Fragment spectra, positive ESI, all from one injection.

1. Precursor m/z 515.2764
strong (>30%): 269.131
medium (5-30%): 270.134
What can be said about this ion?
Ion formula probably C24H42NaO10+. What was isolated is the M+2 isotope of that ion. (p = 0.52). Observed at 5.2 min.

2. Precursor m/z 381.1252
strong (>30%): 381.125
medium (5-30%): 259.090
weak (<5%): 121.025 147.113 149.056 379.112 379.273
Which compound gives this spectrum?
Formula candidates: C21H18FN2O4+ (87% of fragment height). Observed at 5.5 min.

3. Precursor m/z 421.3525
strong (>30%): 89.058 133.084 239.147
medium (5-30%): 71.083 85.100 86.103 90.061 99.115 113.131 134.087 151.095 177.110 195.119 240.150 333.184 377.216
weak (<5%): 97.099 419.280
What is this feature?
Ion C23H49O6+, likely [M+H]+ of C23H48O6; structure open. This scan alone may not settle the call. (p = 0.91). Observed at 6.9 min.
Possible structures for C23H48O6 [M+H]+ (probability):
2-[2-[2-[2-(2-tridecoxyethoxy)ethoxy]ethoxy]ethoxy]ethanol, CCCCCCCCCCCCCOCCOCCOCCOCCOCCO, p=0.42
CC(C)CC(C)CC(C)CC(C)COCCOCCOCCOCCOCCO, p=0.03
other, p=0.55

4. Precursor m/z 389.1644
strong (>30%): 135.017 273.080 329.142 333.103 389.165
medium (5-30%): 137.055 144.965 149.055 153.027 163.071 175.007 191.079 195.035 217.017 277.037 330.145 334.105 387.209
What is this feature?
Mass differences fit C4H8 to 333.103, C2H4O2 to 329.142. Observed at 5.2 min.

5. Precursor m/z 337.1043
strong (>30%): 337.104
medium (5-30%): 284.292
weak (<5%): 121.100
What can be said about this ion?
Ion formula probably C27H13+. Possibly formed in the source. Observed at 9.0 min.

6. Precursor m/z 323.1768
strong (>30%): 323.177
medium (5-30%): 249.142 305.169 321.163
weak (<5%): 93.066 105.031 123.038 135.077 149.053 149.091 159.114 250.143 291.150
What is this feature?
Mass differences fit CH4O to 291.150. Low-mass fragments fit 149.091 C5H13N2O3+. Observed at 4.1 min.

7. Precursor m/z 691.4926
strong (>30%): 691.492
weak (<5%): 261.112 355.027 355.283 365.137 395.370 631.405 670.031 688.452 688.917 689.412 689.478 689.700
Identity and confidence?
Formula candidates: C44H67O6+ (55% of fragment height). Observed at 7.3 min.

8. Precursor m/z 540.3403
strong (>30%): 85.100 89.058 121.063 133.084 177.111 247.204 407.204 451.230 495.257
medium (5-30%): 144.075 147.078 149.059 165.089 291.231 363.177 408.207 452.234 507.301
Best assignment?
Low-mass fragments fit 144.075 C5H10N3O2+, 85.100 C6H13+. Observed at 6.5 min.

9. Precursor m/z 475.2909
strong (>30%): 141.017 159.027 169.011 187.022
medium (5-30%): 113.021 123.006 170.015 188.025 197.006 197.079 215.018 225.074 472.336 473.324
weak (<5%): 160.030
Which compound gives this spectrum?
Ion C24H43O9+, likely [M+H]+ of C24H42O9; structure open. Some main peaks are unassigned, so the spectrum may be mixed. Observed at 7.2 min.

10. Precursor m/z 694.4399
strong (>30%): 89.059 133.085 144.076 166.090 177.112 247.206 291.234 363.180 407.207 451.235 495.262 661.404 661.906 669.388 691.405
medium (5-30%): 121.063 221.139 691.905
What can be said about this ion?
Low-mass fragments fit 89.059 C4H9O2+. Commonly read as 89.059 (polyethylene glycol unit), though other structures fit. Observed at 6.5 min.

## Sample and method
Organism or sample type: Homo sapiens
Instrument: maXis
Study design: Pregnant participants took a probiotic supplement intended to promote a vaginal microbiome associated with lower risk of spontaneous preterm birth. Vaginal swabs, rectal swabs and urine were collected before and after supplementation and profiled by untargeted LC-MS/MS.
Sample metadata: material: rectal swab; method: C18 RP-UHPLC, positive, Bruker maXis Impact; treatment: after probiotic supplement; clinical group: pregnant
Data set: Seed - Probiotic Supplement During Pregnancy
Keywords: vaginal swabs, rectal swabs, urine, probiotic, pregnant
